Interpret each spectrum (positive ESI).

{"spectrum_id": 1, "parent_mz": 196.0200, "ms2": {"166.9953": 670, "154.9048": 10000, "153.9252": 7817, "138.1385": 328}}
Likely inorganic or metal-containing ion. This scan alone may not settle the call. Confidence 0.78. tR 21.8 min.

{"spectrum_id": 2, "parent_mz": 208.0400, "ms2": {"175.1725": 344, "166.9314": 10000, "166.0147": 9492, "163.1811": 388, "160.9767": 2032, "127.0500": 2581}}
Likely inorganic or metal-containing ion. This scan alone may not settle the call. Confidence 0.78. tR 21.8 min.

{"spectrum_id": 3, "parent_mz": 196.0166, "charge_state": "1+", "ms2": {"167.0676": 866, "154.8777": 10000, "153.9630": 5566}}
Likely inorganic or metal-containing ion. This scan alone may not settle the call. Confidence 0.78. tR 21.8 min.

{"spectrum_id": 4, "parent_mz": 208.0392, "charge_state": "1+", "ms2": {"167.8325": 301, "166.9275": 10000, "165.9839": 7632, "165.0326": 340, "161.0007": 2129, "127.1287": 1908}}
Likely inorganic or metal-containing ion. Confidence 0.80. tR 21.8 min.

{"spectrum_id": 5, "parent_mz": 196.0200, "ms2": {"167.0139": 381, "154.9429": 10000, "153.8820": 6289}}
Likely inorganic or metal-containing ion. Confidence 0.65. tR 21.8 min.

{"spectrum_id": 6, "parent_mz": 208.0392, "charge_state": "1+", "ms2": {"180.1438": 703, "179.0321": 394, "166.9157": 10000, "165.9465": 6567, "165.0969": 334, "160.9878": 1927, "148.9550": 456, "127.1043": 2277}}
Likely inorganic or metal-containing ion. This scan alone may not settle the call. Confidence 0.66. tR 21.8 min.

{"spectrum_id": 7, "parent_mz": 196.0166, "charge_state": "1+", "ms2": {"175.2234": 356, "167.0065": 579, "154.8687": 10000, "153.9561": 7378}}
Likely inorganic or metal-containing ion. This scan alone may not settle the call. Confidence 0.69. tR 21.8 min.

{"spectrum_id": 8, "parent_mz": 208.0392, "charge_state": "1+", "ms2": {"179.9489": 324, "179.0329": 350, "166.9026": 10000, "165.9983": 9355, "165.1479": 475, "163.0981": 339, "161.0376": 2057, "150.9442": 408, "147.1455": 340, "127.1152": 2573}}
Likely inorganic or metal-containing ion. This scan alone may not settle the call. Confidence 0.74. tR 21.8 min.

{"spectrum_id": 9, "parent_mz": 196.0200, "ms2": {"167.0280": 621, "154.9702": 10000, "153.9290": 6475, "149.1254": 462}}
Likely inorganic or metal-containing ion. Confidence 0.80. tR 21.8 min.

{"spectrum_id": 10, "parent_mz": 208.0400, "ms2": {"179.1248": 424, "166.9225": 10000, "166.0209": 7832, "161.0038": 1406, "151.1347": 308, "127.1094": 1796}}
Likely inorganic or metal-containing ion. This scan alone may not settle the call. Confidence 0.78. tR 21.9 min.

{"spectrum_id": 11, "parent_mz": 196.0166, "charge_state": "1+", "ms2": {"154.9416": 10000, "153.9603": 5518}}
Likely inorganic or metal-containing ion. This scan alone may not settle the call. Confidence 0.78. tR 21.9 min.

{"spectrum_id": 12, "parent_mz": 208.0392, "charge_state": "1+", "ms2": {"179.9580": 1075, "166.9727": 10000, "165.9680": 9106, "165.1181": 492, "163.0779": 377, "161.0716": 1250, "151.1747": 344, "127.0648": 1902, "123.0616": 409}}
Likely inorganic or metal-containing ion. This scan alone may not settle the call. Confidence 0.74. tR 21.9 min.

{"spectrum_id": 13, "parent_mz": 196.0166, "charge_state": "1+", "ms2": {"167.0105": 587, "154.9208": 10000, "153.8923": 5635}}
Likely inorganic or metal-containing ion. Confidence 0.65. tR 21.9 min.

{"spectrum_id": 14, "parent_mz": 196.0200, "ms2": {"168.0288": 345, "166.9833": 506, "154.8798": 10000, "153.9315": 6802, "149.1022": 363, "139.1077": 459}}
Likely inorganic or metal-containing ion. Confidence 0.65. tR 21.9 min.

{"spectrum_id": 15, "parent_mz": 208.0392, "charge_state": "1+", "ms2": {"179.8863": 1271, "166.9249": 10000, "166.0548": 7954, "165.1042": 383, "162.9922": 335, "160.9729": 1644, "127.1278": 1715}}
Likely inorganic or metal-containing ion. This scan alone may not settle the call. Confidence 0.78. tR 21.9 min.

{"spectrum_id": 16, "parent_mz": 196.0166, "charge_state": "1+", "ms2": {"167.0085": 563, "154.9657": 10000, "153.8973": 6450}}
Likely inorganic or metal-containing ion. This scan alone may not settle the call. Confidence 0.66. tR 21.9 min.

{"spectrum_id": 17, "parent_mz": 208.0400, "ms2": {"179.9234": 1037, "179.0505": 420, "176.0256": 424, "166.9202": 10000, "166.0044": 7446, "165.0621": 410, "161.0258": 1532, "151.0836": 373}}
Likely inorganic or metal-containing ion. Confidence 0.80. tR 21.9 min.

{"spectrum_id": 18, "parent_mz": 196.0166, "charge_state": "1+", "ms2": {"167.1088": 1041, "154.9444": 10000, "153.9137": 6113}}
Likely inorganic or metal-containing ion. This scan alone may not settle the call. Confidence 0.78. tR 21.9 min.

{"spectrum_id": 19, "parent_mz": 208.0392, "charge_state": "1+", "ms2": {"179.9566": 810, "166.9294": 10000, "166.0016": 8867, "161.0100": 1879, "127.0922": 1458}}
Likely inorganic or metal-containing ion. This scan alone may not settle the call. Confidence 0.70. tR 22.0 min.

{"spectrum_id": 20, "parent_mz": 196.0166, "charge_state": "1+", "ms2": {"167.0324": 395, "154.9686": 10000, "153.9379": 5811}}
Likely inorganic or metal-containing ion. This scan alone may not settle the call. Confidence 0.78. tR 22.0 min.

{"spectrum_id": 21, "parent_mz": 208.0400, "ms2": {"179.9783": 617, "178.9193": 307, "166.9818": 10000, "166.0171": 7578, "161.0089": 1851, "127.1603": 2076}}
Likely inorganic or metal-containing ion. This scan alone may not settle the call. Confidence 0.74. tR 22.0 min.

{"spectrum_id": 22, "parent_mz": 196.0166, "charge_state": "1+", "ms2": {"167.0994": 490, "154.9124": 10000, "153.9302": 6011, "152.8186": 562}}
Likely inorganic or metal-containing ion. This scan alone may not settle the call. Confidence 0.78. tR 22.0 min.

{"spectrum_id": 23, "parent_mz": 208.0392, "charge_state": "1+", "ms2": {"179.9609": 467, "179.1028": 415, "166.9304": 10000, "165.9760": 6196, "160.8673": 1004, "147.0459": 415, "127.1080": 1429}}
Likely inorganic or metal-containing ion. This scan alone may not settle the call. Confidence 0.78. tR 22.0 min.

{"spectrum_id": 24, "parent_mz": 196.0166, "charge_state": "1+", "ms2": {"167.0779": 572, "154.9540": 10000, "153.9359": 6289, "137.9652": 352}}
Likely inorganic or metal-containing ion. This scan alone may not settle the call. Confidence 0.78. tR 22.0 min.

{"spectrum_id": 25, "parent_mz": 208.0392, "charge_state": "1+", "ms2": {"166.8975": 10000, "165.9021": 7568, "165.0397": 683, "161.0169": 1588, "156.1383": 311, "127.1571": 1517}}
Likely inorganic or metal-containing ion. This scan alone may not settle the call. Confidence 0.75. tR 22.0 min.

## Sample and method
Sample origin: Thalassiosira pseudonana
Instrument: Thermo Scientific LTQ FT Ultra
Preparation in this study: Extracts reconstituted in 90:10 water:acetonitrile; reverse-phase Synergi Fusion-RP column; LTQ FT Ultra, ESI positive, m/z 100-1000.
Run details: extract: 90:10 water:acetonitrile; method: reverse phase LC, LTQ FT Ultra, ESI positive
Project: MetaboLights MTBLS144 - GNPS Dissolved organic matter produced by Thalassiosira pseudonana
Keywords: Thalassiosira pseudonana
